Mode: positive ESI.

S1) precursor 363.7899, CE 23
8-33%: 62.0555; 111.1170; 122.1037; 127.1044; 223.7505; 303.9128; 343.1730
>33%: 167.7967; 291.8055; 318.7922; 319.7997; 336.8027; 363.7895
Reads as inorganic or metal-containing ion. tR 191 s.

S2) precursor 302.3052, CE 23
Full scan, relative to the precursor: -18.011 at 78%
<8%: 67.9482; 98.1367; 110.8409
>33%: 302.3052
Ion formula probably C18H40NO2+. tR 188 s.

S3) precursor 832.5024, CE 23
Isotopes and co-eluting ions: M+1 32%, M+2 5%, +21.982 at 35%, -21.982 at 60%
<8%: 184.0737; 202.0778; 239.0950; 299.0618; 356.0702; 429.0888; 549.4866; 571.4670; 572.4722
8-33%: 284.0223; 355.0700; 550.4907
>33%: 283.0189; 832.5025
Lipid PI 32:1 (C41H77O13P, [M+Na]+); chains and positions are not fixed. The selected precursor is its M+1 isotope peak. tR 376 s.

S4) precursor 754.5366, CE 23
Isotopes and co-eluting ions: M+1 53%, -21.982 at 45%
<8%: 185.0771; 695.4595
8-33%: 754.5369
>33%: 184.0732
Ion formula probably C42H77NO8P+. tR 395 s.
Assigned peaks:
- 184.0732: C5H15NO4P+
- 754.5369: C42H77NO8P+ (precursor)

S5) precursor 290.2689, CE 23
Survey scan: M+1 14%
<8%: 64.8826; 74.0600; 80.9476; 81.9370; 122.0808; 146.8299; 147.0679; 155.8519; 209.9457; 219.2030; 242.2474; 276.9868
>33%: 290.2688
Ion formula probably C16H36NO3+. This spectrum alone may not be enough to confirm it. tR 166 s.

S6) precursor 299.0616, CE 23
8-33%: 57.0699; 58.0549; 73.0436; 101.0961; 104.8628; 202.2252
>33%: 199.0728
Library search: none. Formula: undetermined. The spectrum may be mixed. tR 207 s.

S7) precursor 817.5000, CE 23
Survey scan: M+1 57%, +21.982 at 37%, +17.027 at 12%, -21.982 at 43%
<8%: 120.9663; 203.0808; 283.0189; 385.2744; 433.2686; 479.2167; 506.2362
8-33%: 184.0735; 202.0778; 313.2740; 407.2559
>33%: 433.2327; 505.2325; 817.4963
Ion formula probably C44H75NaO10P+. tR 370 s.
Assigned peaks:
- 184.0735: C9H12O4+•
- 202.0778: C16H10+•
- 313.2740: C19H37O3+
- 385.2744: C25H37O3+
- 433.2327: C19H39NaO7P+
- 479.2167: C23H37NaO7P+
- 505.2325: C25H39NaO7P+
- 817.4963: C44H75NaO10P+ (precursor)

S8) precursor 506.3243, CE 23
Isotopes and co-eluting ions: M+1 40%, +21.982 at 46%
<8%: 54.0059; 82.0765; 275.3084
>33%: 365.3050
Ion formula probably C25H49NO7P+. Class: Glycerophospholipids. tR 290 s.
Assigned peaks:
- 365.3050: C23H41O3+

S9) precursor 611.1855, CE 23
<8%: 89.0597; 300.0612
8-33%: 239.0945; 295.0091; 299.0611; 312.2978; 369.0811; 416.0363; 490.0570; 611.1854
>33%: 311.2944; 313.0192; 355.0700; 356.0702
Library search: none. Formula: undetermined. tR 337 s.

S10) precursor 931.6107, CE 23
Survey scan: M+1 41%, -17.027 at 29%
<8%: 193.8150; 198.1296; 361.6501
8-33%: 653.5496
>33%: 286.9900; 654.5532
Ion formula probably C49H89NO13P+. The selected precursor is its M+1 isotope peak. tR 411 s.

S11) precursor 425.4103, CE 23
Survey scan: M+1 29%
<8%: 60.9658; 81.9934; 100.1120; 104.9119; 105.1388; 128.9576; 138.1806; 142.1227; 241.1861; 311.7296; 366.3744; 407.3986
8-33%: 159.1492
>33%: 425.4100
Ion formula probably C26H53N2O2+. tR 327 s.
Assigned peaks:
- 100.1120: C6H14N+
- 142.1227: C8H16NO+
- 159.1492: C8H19N2O+
- 407.3986: C26H51N2O+ loss of H2O
- 425.4100: C26H53N2O2+ (precursor)

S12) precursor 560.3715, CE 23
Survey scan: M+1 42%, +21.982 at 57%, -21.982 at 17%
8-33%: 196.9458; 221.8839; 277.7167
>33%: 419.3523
Ion formula probably C29H55NO7P+. Class: Glycerophospholipids. tR 328 s.
Assigned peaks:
- 419.3523: C27H47O3+

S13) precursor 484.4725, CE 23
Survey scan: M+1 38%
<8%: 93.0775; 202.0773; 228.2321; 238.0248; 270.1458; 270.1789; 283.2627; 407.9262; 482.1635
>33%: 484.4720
Ion formula probably C30H62NO3+. This scan alone may not settle the call. tR 373 s.

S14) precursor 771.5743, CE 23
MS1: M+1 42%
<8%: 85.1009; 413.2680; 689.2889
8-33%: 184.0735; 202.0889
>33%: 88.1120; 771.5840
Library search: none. Formula: undetermined. tR 341 s.

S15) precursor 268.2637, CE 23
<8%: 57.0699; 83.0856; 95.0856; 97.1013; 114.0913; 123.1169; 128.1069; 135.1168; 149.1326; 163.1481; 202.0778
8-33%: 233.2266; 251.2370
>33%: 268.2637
Tentatively the lipid FA 17:1 amide (C17H33NO, [M+H]+). tR 366 s.
Assigned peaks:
- 57.0699: C4H9+
- 83.0856: C6H11+
- 95.0856: C7H11+
- 97.1013: C7H13+
- 114.0913: C6H12NO+
- 123.1169: C9H15+
- 128.1069: C7H14NO+
- 135.1168: C10H15+
- 233.2266: C17H29+ loss of H2O + NH3
- 251.2370: C17H31O+ loss of NH3
- 268.2637: C17H34NO+ (precursor)

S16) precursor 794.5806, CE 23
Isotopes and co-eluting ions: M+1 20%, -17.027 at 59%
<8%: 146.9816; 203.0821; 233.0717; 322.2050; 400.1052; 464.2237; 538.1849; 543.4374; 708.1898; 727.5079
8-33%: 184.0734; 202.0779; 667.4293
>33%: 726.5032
Ion formula probably C42H83NO10P+. The selected precursor is its M+2 isotope peak. tR 391 s.

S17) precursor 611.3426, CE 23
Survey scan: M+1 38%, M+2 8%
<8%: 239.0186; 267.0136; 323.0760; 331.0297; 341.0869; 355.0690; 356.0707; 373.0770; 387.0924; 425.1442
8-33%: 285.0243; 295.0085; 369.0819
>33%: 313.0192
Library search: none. Tentative formulas, best first: C32H51O11+ (91% of fragment height). Assuming C32H51O11+: fragments: 425.1442 C20H25O10+, 369.0819 C16H17O10+, 313.0192 C12H9O10+, 295.0085 C12H7O9+, 285.0243 C11H9O9+, 267.0136 C11H7O8+. tR 340 s.

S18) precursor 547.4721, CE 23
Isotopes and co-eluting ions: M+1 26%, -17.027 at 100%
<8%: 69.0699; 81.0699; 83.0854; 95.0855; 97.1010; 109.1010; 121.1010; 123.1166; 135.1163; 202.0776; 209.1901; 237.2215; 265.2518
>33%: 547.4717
Ion formula probably C35H63O4+. tR 362 s.
Assigned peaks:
- 69.0699: C5H9+
- 81.0699: C6H9+
- 83.0854: C6H11+
- 95.0855: C7H11+
- 97.1010: C7H13+
- 109.1010: C8H13+
- 121.1010: C9H13+
- 123.1166: C9H15+
- 135.1163: C10H15+
- 209.1901: C14H25O+
- 237.2215: C16H29O+
- 265.2518: C18H33O+
- 547.4717: C35H63O4+ (precursor)

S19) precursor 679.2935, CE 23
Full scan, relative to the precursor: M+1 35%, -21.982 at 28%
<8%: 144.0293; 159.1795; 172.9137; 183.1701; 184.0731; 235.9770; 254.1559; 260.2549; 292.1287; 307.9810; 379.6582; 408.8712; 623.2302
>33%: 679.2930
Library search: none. Formula: undetermined. Losses from the precursor: C4H8 to 623.2302. tR 285 s.

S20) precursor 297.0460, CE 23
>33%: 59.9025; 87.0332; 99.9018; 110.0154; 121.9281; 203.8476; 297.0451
Reads as inorganic or metal-containing ion. tR 22 s.

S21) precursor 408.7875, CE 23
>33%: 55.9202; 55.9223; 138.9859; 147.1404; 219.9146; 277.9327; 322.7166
Reads as inorganic or metal-containing ion. tR 191 s.

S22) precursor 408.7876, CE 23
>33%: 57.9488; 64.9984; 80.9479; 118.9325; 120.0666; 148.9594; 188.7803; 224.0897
Reads as inorganic or metal-containing ion. tR 155 s.

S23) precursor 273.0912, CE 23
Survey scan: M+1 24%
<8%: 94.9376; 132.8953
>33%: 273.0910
Ion formula probably C19H13O2+. This scan alone may not settle the call. tR 315 s.

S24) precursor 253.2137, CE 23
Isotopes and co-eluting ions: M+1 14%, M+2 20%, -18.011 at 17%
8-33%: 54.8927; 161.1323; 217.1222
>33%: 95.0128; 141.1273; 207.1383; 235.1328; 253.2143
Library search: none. Formula: undetermined. tR 287 s.

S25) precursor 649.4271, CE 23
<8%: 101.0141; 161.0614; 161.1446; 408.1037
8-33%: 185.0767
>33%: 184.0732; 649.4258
Probably PS 27:0, C33H64NO10P, as [M+H-H2O]+. The selected precursor is its M+1 isotope peak. tR 270 s.

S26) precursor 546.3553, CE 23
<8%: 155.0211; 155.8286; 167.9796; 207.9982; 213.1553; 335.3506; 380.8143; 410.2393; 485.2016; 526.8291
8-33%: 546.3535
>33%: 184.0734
Likely formula C28H52NO7P ([M+H]+, ion C28H53NO7P+). Class: Glycerophospholipids. This scan alone may not settle the call. The spectrum may be mixed. tR 265 s.
Assigned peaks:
- 184.0734: C5H15NO4P+
- 546.3535: C28H53NO7P+ (precursor)

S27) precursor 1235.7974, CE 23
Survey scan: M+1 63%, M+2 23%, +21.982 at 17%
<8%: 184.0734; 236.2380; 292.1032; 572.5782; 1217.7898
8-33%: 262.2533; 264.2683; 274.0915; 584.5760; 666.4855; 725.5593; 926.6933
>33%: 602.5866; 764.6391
Composition C63H115N2O21+; not identified further. Some main peaks are unassigned, so the spectrum may be mixed. tR 405 s.

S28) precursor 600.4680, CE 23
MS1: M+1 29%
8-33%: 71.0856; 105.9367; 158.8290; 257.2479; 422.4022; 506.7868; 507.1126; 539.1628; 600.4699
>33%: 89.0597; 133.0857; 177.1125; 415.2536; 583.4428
Likely Polidocanol, CCCCCCCCCCCCOCCOCCOCCOCCOCCOCCOCCOCCOCCO or a close isomer (C30H62O10, [M+NH4]+). Class: Organooxygen compounds. tR 271 s.
Structure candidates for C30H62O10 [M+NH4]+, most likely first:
- Polidocanol, CCCCCCCCCCCCOCCOCCOCCOCCOCCOCCOCCOCCOCCO (75%)
- other (25%)
Assigned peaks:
- 71.0856: C5H11+
- 89.0597: C4H9O2+
- 133.0857: C6H13O3+
- 177.1125: C8H17O4+
- 257.2479: C16H33O2+
- 415.2536: C18H39O10+
- 583.4428: C30H63O10+ loss of NH3
- 600.4699: C30H66NO10+ (precursor)

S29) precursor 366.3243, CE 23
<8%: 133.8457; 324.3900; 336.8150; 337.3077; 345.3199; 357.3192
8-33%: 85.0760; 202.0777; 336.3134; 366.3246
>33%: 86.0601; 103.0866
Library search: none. Formula: undetermined. The spectrum may be mixed. tR 365 s.

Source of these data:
Organism or sample type: Homo sapiens
Instrument: Thermo Orbitrap Exploris 240
Study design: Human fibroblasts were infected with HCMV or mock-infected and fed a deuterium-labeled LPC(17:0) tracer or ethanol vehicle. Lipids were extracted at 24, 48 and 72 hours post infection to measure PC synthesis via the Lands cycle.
Time: 72 hours post infection
Material: cultured fibroblast cells
Treatment: HCMV infection (TB40/E-GFP)
Strain: HFF-hTERT fibroblasts
Dataset: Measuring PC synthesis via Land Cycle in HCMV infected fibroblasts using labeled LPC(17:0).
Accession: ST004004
